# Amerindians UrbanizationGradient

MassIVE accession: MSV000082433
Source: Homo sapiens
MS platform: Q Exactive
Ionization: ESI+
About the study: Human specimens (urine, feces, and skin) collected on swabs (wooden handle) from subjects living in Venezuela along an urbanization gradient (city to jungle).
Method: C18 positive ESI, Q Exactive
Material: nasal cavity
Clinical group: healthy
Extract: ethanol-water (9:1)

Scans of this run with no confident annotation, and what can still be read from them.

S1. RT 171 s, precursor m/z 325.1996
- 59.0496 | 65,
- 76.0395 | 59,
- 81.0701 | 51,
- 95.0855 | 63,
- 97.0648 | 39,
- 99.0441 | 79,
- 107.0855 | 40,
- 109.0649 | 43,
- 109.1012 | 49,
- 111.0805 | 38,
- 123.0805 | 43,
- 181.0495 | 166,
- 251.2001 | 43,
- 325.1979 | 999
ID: Precursor loses C2H2O3 to 251.2001. Small ions: 109.1012 C8H13+, 107.0855 C8H11+, 95.0855 C7H11+, 81.0701 C6H9+, 76.0395 C2H6NO2+, 59.0496 C3H7O+.

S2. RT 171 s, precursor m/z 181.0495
- 56.9653 | 72,
- 65.0390 | 88 <C5H5+ (C4H4O4 lost)>,
- 67.0546 | 48 <C5H7+ (C4H2O4 lost)>,
- 85.0286 | 71 <C4H5O2+ (C5H4O2 lost)>,
- 93.0700 | 39 <C7H9+ (C2O4 lost)>,
- 95.0492 | 41 <C6H7O+ (C3H2O3 lost)>,
- 97.0649 | 45 <C6H9O+ (C3O3 lost)>,
- 110.0363 | 46 <C6H6O2+•>,
- 111.0442 | 43 <C6H7O2+ (C3H2O2 lost)>,
- 121.1012 | 102,
- 125.0599 | 42 <C7H9O2+ (C2O2 lost)>,
- 163.1119 | 38,
- 171.0653 | 221,
- 181.0496 | 999 <C9H9O4+ (precursor)>
ID: Tentatively Syringic acid, COc1cc(C(=O)O)cc(OC)c1O (C9H10O5, [M+H-H2O]+). (p = 0.56).
Ranked candidates for C9H10O5 [M+H-H2O]+: Syringic acid, COc1cc(C(=O)O)cc(OC)c1O (56%) | 3-Hydroxy-4,5-dimethoxybenzoic acid, COc1cc(C(=O)O)cc(O)c1OC (5%) | something else (39%)

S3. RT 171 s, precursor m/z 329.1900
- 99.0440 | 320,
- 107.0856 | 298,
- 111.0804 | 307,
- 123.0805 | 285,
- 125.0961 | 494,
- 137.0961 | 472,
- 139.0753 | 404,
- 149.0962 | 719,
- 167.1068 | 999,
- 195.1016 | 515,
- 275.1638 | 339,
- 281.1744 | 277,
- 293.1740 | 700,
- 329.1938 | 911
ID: Small ions: 107.0856 C8H11+.

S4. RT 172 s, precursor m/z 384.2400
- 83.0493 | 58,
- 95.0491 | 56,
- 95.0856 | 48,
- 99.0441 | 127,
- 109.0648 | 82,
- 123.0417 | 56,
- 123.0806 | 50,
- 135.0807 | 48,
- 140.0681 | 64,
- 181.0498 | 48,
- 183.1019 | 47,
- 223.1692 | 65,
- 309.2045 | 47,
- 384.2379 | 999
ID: Candidate ion formulas, none certain: C20H34NO6+ (89% of fragment height). Small ions: 95.0856 C7H11+.

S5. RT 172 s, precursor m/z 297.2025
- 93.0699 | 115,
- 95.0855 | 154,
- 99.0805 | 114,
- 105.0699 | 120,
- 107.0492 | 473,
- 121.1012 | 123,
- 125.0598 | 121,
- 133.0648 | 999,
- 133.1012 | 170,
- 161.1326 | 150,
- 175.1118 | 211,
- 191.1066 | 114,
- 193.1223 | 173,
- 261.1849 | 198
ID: Small ions: 95.0855 C7H11+, 93.0699 C7H9+.

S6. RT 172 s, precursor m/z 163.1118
- 93.0699 | 343 <C7H9+ (C4H6O lost)>,
- 107.0855 | 388 <C8H11+ (C3H4O lost)>,
- 116.9663 | 300,
- 119.0856 | 190 <C9H11+ (C2H4O lost)>,
- 121.0647 | 161 <C8H9O+ (C3H6 lost)>,
- 121.1012 | 219,
- 131.0493 | 339,
- 135.0805 | 222,
- 135.1168 | 200 <C10H15+ (CO lost)>,
- 139.9822 | 773,
- 140.0296 | 269,
- 141.0492 | 160,
- 145.1013 | 417 <C11H13+ (H2O lost)>,
- 163.1118 | 999 <C11H15O+ (precursor)>
ID: Ion formula C11H15O+; adduct and structure open. (p = 1.00)

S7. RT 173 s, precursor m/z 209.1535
- 71.0495 | 561 <C4H7O+ (C9H14O lost)>,
- 99.0441 | 398 <C5H7O2+ (C8H14 lost)>,
- 105.0699 | 560 <C8H9+ (C5H12O2 lost)>,
- 109.0648 | 711 <C7H9O+ (C6H12O lost)>,
- 119.0856 | 880 <C9H11+ (C4H10O2 lost)>,
- 123.0805 | 475,
- 131.0855 | 482 <C10H11+ (C3H10O2 lost)>,
- 133.1012 | 556,
- 145.1012 | 725 <C11H13+ (C2H8O2 lost)>,
- 149.0598 | 483,
- 151.1118 | 414 <C10H15O+ (C3H6O lost)>,
- 163.1118 | 659 <C11H15O+ (C2H6O lost)>,
- 173.1325 | 445 <C13H17+ (2 H2O lost)>,
- 191.1066 | 999
ID: Ion C13H21O2+, likely [M+H]+ of C13H20O2; structure open. (p = 0.75).
Ranked candidates for C13H20O2 [M+H]+: CC(=O)C=CC12OC1(C)CCCC2(C)C (8%) | CC(=O)C=CC1C(C)=CC(O)CC1(C)C (5%) | CC(=O)C=CC1C(C)=CCC(O)C1(C)C (5%) | something else (82%)

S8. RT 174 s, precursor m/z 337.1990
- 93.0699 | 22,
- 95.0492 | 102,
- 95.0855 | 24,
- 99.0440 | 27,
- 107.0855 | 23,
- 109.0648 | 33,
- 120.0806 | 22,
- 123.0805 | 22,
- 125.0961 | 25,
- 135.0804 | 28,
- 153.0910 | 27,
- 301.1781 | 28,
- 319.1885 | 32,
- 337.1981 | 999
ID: Precursor loses H2O to 319.1885, 2 H2O to 301.1781. Small ions: 120.0806 C8H10N+, 107.0855 C8H11+, 95.0855 C7H11+, 93.0699 C7H9+. Possible markers: 120.0806 (phenylalanine immonium).

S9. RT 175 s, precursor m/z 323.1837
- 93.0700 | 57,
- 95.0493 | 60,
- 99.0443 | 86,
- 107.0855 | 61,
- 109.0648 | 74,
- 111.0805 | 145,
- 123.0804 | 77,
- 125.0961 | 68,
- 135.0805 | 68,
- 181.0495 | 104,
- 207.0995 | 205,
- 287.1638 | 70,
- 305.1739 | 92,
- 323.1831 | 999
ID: Precursor loses H2O to 305.1739, 2 H2O to 287.1638. Small ions: 107.0855 C8H11+, 93.0700 C7H9+.

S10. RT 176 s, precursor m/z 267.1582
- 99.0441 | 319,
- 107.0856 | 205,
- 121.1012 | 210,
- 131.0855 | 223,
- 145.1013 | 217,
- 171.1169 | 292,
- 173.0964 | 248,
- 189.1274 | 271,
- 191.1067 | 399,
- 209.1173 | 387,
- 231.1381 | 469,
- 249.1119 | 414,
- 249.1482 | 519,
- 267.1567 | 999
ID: Precursor loses H2O to 249.1482, 2 H2O to 231.1381. Small ions: 145.1013 C11H13+, 131.0855 C10H11+, 107.0856 C8H11+.

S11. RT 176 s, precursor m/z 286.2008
- 81.0701 | 747 <C6H9+>,
- 83.0493 | 919 <C5H7O+>,
- 95.0856 | 799 <C7H11+ (C8H17NO4 lost)>,
- 97.0650 | 743 <C6H9O+ (C9H19NO3 lost)>,
- 99.0441 | 754 <C5H7O2+ (C10H21NO2 lost)>,
- 107.0857 | 607 <C8H11+ (C7H17NO4 lost)>,
- 109.1013 | 549 <C8H13+ (C7H15NO4 lost)>,
- 111.0804 | 548 <C7H11O+ (C8H17NO3 lost)>,
- 123.0803 | 692,
- 125.0598 | 796 <C7H9O2+ (C8H19NO2 lost)>,
- 125.0962 | 570,
- 207.1385 | 629 <C13H19O2+ (C2H9NO2 lost)>,
- 209.1175 | 639 <C12H17O3+ (C3H11NO lost)>,
- 251.1280 | 999
ID: Best ion formula, uncertain: C15H28NO4+. (p = 0.72)

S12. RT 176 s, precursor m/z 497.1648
- 81.0337 | 35,
- 107.0492 | 33,
- 125.0598 | 46 <C7H9O2+>,
- 151.0391 | 999 <C8H7O3+>,
- 152.0425 | 31,
- 153.0547 | 60 <C8H9O3+>,
- 169.0496 | 152 <C8H9O4+>,
- 185.0810 | 154 <C9H13O4+>,
- 295.0806 | 65 <C14H15O7+>
ID: Tentatively COc1cc(C(=O)OCC2OC(Oc3cc(OC)c(OC)c(OC)c3)C(O)C(O)C2O)ccc1O or a related isomer (C23H28O12, [M+H]+). Class: Tannins. (p = 0.53).
Ranked candidates for C23H28O12 [M+H]+: COc1cc(C(=O)OCC2OC(Oc3cc(OC)c(OC)c(OC)c3)C(O)C(O)C2O)ccc1O (53%) | something else (47%)

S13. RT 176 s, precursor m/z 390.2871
- 59.0496 | 520 <C3H7O+>,
- 85.0650 | 283 <C5H9O+>,
- 99.0441 | 617 <C5H7O2+>,
- 107.0856 | 416 <C8H11+>,
- 109.0648 | 319 <C7H9O+>,
- 121.1013 | 280,
- 123.0805 | 323,
- 125.0962 | 540,
- 127.0753 | 280 <C7H11O2+>,
- 143.1065 | 299 <C8H15O2+>,
- 149.0235 | 999 <C8H5O3+>,
- 209.1534 | 301 <C13H21O2+ (C7H19NO4 lost)>,
- 291.1949 | 576 <C18H27O3+ (C2H13NO3 lost)>,
- 309.2054 | 671 <C18H29O4+ (C2H11NO2 lost)>
ID: Best ion formula, uncertain: C20H40NO6+. This scan alone may not settle the call. (p = 0.81)

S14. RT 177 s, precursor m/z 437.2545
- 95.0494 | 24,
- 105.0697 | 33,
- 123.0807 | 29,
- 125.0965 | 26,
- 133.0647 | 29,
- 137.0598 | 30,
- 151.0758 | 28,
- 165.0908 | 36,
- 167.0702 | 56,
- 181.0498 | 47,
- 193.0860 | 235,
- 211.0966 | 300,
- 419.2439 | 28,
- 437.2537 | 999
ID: Candidate ion formulas, none certain: C24H37O7+ (100% of fragment height); C25H33N4O3+ (95% of fragment height). The first would be C24H36O7 as [M+H]+. Under C24H37O7+: fragment formulas: 419.2439 C24H35O6+, 211.0966 C11H15O4+, 193.0860 C11H13O3+, 181.0498 C9H9O4+, 167.0702 C9H11O3+, 165.0908 C10H13O2+, 151.0758 C9H11O2+, 137.0598 C8H9O2+, 133.0647 C9H9O+, 105.0697 C8H9+, 95.0494 C6H7O+.

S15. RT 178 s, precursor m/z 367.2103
- 99.0440 | 58 <C5H7O2+>,
- 109.0648 | 28 <C7H9O+>,
- 167.0681 | 44 <C7H12NaO3+>,
- 183.1018 | 28 <C10H15O3+ (C8H17NaO3 lost)>,
- 233.1147 | 29 <C12H18NaO3+ (C6H14O3 lost)>,
- 251.1254 | 659 <C12H20NaO4+ (C6H12O2 lost)>,
- 252.1288 | 32,
- 265.1409 | 41 <C13H22NaO4+ (C5H10O2 lost)>,
- 291.1563 | 68 <C15H24NaO4+ (C3H8O2 lost)>,
- 293.1355 | 73 <C14H22NaO5+ (C4H10O lost)>,
- 309.1667 | 156 <C15H26NaO5+ (C3H6O lost)>,
- 331.1904 | 37,
- 349.1997 | 115 <C18H30NaO5+ (H2O lost)>,
- 367.2099 | 999 <C18H32NaO6+ (precursor)>
ID: Best ion formula, uncertain: C18H32NaO6+. Another ion of the same compound would help confirm this. (p = 0.69)

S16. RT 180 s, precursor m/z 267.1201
- 81.0701 | 47 <C6H9+ (C6H11NaO5 lost)>,
- 93.0699 | 47 <C7H9+ (C5H11NaO5 lost)>,
- 99.0441 | 111 <C5H7O2+ (C7H13NaO3 lost)>,
- 101.0598 | 54 <C5H9O2+ (C7H11NaO3 lost)>,
- 105.0700 | 50 <C8H9+ (C4H11NaO5 lost)>,
- 119.0856 | 56 <C9H11+ (C3H9NaO5 lost)>,
- 121.1012 | 63,
- 171.1167 | 55,
- 189.1275 | 63,
- 191.1069 | 72 <C12H15O2+ (H5NaO3 lost)>,
- 209.1173 | 62 <C12H17O3+ (H3NaO2 lost)>,
- 231.1379 | 72,
- 249.1483 | 83,
- 267.1202 | 999 <C12H20NaO5+ (precursor)>
ID: Ion C12H20NaO5+, likely [M+Na]+ of C12H20O5; structure open. (p = 0.86)

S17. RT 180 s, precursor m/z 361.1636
- 93.0701 | 383 <C7H9+>,
- 99.0441 | 720 <C5H7O2+>,
- 107.0857 | 333 <C8H11+>,
- 109.0649 | 377 <C7H9O+>,
- 123.0806 | 327,
- 125.0960 | 497,
- 167.0707 | 539 <C9H11O3+ (C11H14O3 lost)>,
- 181.0859 | 999 <C10H13O3+ (C10H12O3 lost)>,
- 189.0912 | 680 <C12H13O2+ (C8H12O4 lost)>,
- 285.1117 | 333 <C17H17O4+ (C3H8O2 lost)>,
- 289.1792 | 341 <C18H25O3+ (C2O3 lost)>,
- 297.1117 | 397 <C18H17O4+ (C2H8O2 lost)>,
- 307.1900 | 502,
- 361.1625 | 967 <C20H25O6+ (precursor)>
ID: Best ion formula, uncertain: C20H25O6+. This scan alone may not settle the call. (p = 0.89)

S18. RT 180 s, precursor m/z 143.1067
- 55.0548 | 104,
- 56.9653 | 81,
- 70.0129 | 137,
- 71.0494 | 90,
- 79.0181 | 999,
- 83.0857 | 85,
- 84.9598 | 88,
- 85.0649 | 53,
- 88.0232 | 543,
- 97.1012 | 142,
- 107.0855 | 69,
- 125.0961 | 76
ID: Ion C8H15O2+, likely [M+H]+ of C8H14O2; structure open. Some main peaks are unassigned, so the spectrum may be mixed.

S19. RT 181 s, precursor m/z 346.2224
- 59.0497 | 618 <C3H7O+>,
- 71.0495 | 335 <C4H7O+>,
- 81.0701 | 205 <C6H9+>,
- 85.0650 | 207 <C5H9O+>,
- 95.0856 | 197 <C7H11+>,
- 97.1012 | 264 <C7H13+>,
- 99.0442 | 206 <C5H7O2+>,
- 107.0856 | 702 <C8H11+>,
- 123.0805 | 184,
- 125.0599 | 217 <C7H9O2+>,
- 125.0962 | 999,
- 143.1068 | 763 <C8H15O2+>,
- 275.2005 | 201,
- 293.1747 | 189 <C17H25O4+ (2 H2O + NH3 lost)>
ID: Ion C17H32NO6+, likely [M+NH4]+ of C17H28O6; structure open. (p = 0.85)

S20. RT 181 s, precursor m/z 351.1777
- 99.0441 | 36,
- 109.0648 | 65 <C7H9O+>,
- 125.0962 | 32,
- 235.0943 | 999 <C11H16NaO4+ (C6H12O2 lost)>,
- 236.0975 | 52,
- 277.1044 | 106 <C13H18NaO5+ (C4H10O lost)>,
- 293.1357 | 233 <C14H22NaO5+ (C3H6O lost)>,
- 333.2050 | 40,
- 351.1772 | 520 <C17H28NaO6+ (precursor)>
ID: Ion C17H28NaO6+, likely [M+Na]+ of C17H28O6; structure open. (p = 0.88)

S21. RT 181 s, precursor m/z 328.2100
- 59.0496 | 828 <C3H7O+>,
- 71.0495 | 496 <C4H7O+>,
- 93.0699 | 421 <C7H9+>,
- 95.0856 | 835 <C7H11+>,
- 99.0441 | 999 <C5H7O2+>,
- 107.0856 | 768 <C8H11+>,
- 109.0649 | 420 <C7H9O+>,
- 123.0805 | 611,
- 125.0962 | 819,
- 127.0754 | 443 <C7H11O2+>,
- 127.1118 | 483 <C8H15O+>,
- 135.0804 | 440,
- 155.1067 | 474 <C9H15O2+ (C8H15NO3 lost)>,
- 183.1020 | 499 <C10H15O3+ (C7H15NO2 lost)>
ID: Best ion formula, uncertain: C17H30NO5+. This scan alone may not settle the call. (p = 0.57)

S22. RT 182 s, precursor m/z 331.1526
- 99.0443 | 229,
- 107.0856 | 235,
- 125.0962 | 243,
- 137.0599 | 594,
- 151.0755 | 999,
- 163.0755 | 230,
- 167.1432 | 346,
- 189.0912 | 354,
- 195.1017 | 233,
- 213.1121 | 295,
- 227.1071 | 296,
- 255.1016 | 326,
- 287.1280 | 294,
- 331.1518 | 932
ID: Candidate ion formulas, none certain: C19H23O5+ (91% of fragment height). Small ions: 107.0856 C8H11+.

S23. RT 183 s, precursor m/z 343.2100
- 59.0496 | 889 <C3H7O+>,
- 83.0493 | 440 <C5H7O+>,
- 99.0441 | 643 <C5H7O2+>,
- 107.0855 | 552 <C8H11+>,
- 111.0805 | 543 <C7H11O+>,
- 121.1013 | 507,
- 123.0441 | 481 <C7H7O2+>,
- 127.0755 | 715 <C7H11O2+>,
- 163.1119 | 620 <C11H15O+ (C7H16O5 lost)>,
- 181.0496 | 766 <C9H9O4+ (C9H22O2 lost)>,
- 209.1172 | 548 <C12H17O3+ (C6H14O3 lost)>,
- 289.1795 | 545 <C18H25O3+ (3 H2O lost)>,
- 307.1891 | 999 <C18H27O4+ (2 H2O lost)>,
- 325.1993 | 444 <C18H29O5+ (H2O lost)>
ID: Ion C18H31O6+, likely [M+H]+ of C18H30O6; structure open. (p = 0.78)

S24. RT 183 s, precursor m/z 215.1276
- 67.0546 | 89 <C5H7+ (C6H12O4 lost)>,
- 81.0700 | 73 <C6H9+ (C5H10O4 lost)>,
- 91.0543 | 185 <C7H7+ (C4H12O4 lost)>,
- 93.0700 | 71 <C7H9+ (C4H10O4 lost)>,
- 95.0856 | 58 <C7H11+ (C4H8O4 lost)>,
- 105.0699 | 95 <C8H9+ (C3H10O4 lost)>,
- 107.0856 | 136 <C8H11+ (C3H8O4 lost)>,
- 109.1013 | 246 <C8H13+ (C3H6O4 lost)>,
- 133.1012 | 999,
- 151.1119 | 561 <C10H15O+ (CH2O2 + H2O lost)>,
- 161.0962 | 181 <C11H13O+ (3 H2O lost)>,
- 179.1068 | 117 <C11H15O2+ (2 H2O lost)>,
- 197.1169 | 86 <C11H17O3+ (H2O lost)>,
- 215.1278 | 862 <C11H19O4+ (precursor)>
ID: Tentatively the lipid FA 11:2;O2 (C11H18O4, [M+H]+). (p = 0.64)

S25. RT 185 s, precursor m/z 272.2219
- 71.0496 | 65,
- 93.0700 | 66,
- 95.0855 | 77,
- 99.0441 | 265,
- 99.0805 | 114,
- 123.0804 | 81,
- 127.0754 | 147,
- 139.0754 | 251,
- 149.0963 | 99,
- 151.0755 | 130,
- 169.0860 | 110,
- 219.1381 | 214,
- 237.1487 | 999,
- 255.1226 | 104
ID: Ion C15H30NO3+, likely [M+NH4]+ of C15H26O3; structure open. Some main peaks are unassigned, so the spectrum may be mixed.

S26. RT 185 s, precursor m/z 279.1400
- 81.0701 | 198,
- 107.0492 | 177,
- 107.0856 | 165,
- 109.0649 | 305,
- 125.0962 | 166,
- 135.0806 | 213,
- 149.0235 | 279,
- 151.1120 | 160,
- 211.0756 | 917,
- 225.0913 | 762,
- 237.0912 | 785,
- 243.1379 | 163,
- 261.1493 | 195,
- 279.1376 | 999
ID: Small ions: 107.0856 C8H11+, 81.0701 C6H9+.

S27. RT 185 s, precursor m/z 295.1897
- 93.0699 | 458 <C7H9+>,
- 95.0856 | 560 <C7H11+>,
- 99.0441 | 597 <C5H7O2+ (C12H20O2 lost)>,
- 107.0856 | 447 <C8H11+ (C9H16O4 lost)>,
- 125.0598 | 512 <C7H9O2+ (C10H18O2 lost)>,
- 125.0961 | 579,
- 127.0754 | 555 <C7H11O2+ (C10H16O2 lost)>,
- 149.0963 | 449 <C10H13O+ (C7H14O3 lost)>,
- 153.0912 | 564 <C9H13O2+ (C8H14O2 lost)>,
- 167.1068 | 753 <C10H15O2+ (C7H12O2 lost)>,
- 195.1016 | 611 <C11H15O3+ (C6H12O lost)>,
- 209.1174 | 999 <C12H17O3+ (C5H10O lost)>,
- 277.1796 | 631 <C17H25O3+ (H2O lost)>,
- 295.1882 | 763 <C17H27O4+ (precursor)>
ID: Ion C17H27O4+, likely [M+H]+ of C17H26O4; structure open. (p = 0.80)

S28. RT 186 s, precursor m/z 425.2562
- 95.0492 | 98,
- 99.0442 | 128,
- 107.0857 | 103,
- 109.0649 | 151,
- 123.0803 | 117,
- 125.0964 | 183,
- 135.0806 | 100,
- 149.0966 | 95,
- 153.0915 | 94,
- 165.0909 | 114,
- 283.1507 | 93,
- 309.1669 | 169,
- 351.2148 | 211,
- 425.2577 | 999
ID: Small ions: 149.0966 C10H13O+, 107.0857 C8H11+.

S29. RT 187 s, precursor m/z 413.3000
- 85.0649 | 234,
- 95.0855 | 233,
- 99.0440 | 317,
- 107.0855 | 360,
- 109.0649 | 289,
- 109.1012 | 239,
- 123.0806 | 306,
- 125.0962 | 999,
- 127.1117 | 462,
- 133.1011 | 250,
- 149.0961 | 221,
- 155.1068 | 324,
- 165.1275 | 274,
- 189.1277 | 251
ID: Candidate ion formulas, none certain: C22H41N2O5+ (96% of fragment height); C25H42NaO3+ (100% of fragment height). Small ions: 109.1012 C8H13+, 107.0855 C8H11+, 95.0855 C7H11+.
